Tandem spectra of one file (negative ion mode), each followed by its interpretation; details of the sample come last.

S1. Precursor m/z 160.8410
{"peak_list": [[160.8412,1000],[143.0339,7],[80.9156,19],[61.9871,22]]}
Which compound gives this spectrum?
Likely inorganic or metal-containing ion. Elutes at 11.2 min. Energy setting: 35.

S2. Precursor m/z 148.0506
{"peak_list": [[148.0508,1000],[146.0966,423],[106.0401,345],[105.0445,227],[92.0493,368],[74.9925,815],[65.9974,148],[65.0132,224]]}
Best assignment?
Mass differences fit C2H2O to 106.0401, HNCO to 105.0445. No confident formula. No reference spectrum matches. Elutes at 11.2 min. Energy setting: 35.

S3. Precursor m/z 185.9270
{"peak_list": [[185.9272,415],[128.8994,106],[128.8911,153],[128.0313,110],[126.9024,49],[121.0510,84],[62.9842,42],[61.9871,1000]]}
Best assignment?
Likely inorganic or metal-containing ion. Elutes at 11.2 min. Energy setting: 35.

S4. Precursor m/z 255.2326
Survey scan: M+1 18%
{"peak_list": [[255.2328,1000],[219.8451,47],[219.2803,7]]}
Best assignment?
The ion is C16H31O2-. This scan alone may not settle the call. Elutes at 11.2 min. Energy setting: 35.

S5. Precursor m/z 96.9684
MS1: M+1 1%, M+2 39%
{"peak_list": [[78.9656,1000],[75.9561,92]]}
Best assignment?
Likely inorganic or metal-containing ion. This scan alone may not settle the call. Elutes at 11.3 min. Energy setting: 35.

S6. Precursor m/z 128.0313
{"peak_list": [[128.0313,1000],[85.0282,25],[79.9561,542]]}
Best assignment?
Likely inorganic or metal-containing ion. Elutes at 11.3 min. Energy setting: 35.

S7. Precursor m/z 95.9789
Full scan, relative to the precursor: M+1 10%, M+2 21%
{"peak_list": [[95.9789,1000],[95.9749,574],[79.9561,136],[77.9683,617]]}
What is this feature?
Likely inorganic or metal-containing ion. Elutes at 11.3 min. Energy setting: 35.

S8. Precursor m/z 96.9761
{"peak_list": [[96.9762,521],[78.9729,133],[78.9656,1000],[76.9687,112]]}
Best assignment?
Likely inorganic or metal-containing ion. The spectrum may be mixed. Elutes at 11.3 min. Energy setting: 35.

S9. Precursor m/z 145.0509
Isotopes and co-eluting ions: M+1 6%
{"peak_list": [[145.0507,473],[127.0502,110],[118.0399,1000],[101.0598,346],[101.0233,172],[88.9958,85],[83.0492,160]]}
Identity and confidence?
Best ion formula, uncertain: C6H9O4-. This scan alone may not settle the call. Elutes at 11.4 min. Energy setting: 35.

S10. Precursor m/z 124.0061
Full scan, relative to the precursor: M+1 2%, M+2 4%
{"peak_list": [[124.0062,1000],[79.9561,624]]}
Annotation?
Likely inorganic or metal-containing ion. Elutes at 11.4 min. Energy setting: 35.

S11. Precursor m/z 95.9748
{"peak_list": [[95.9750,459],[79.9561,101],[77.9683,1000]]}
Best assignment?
Likely inorganic or metal-containing ion. The spectrum may be mixed. Elutes at 11.4 min. Energy setting: 35.

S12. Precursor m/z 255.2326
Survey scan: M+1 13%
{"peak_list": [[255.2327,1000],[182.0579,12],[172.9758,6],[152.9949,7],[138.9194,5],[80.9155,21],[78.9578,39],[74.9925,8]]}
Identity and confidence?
Best ion formula, uncertain: C16H31O2-. Elutes at 11.4 min. Energy setting: 35.

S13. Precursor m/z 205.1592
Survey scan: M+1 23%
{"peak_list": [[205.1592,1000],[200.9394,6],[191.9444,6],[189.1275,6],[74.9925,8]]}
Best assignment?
Best ion formula, uncertain: C14H21O-. This scan alone may not settle the call. Elutes at 11.4 min. Energy setting: 35.

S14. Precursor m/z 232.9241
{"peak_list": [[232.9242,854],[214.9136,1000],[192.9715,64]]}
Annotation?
Likely inorganic or metal-containing ion. This scan alone may not settle the call. Elutes at 11.5 min. Energy setting: 35.

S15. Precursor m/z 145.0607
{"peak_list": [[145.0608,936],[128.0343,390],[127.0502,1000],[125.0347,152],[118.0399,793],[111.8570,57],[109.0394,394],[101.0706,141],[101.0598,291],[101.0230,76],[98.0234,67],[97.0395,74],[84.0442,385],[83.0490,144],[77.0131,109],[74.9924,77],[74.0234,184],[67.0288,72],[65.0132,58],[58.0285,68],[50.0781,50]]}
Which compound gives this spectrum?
Mass differences fit NH3 to 128.0343, H2O to 127.0502, 2 H2O to 109.0394, CO2 to 101.0706. No confident formula. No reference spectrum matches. Elutes at 11.5 min. Energy setting: 35.

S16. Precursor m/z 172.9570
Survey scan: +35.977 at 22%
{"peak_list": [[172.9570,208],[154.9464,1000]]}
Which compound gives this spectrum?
Likely inorganic or metal-containing ion. Elutes at 11.5 min. Energy setting: 35.

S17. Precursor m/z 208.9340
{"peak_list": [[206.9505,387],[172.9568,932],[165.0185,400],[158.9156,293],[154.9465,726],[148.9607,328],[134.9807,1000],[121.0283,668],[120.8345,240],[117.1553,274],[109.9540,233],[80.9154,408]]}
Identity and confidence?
Likely inorganic or metal-containing ion. Elutes at 11.5 min. Energy setting: 35.

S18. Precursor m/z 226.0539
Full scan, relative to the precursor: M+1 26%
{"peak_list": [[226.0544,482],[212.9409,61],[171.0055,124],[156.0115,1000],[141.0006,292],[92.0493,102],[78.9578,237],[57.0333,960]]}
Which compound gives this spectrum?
Ion C10H12NO3S-, likely [M-H]- of C10H13NO3S; structure open. Elutes at 11.5 min. Energy setting: 35.

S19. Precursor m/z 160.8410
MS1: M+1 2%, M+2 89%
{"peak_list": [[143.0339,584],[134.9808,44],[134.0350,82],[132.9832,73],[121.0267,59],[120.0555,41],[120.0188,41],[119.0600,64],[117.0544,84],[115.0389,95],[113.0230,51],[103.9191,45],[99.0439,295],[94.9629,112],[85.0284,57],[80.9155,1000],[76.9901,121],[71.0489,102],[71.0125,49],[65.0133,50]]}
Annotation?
Likely inorganic or metal-containing ion. This scan alone may not settle the call. Elutes at 11.5 min. Energy setting: 35.

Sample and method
Instrument: Q Exactive
This injection: setting: Puget Sound seawater, 8 m depth, summer; dose: 90 nM; latitude and longitude as deposited: 48.15 N, 123.01 W; method: HILIC negative mode DDA; time: 24 hours; treatment: 13C7,15N-labelled homarine; material: marine particulate matter on filter
Study: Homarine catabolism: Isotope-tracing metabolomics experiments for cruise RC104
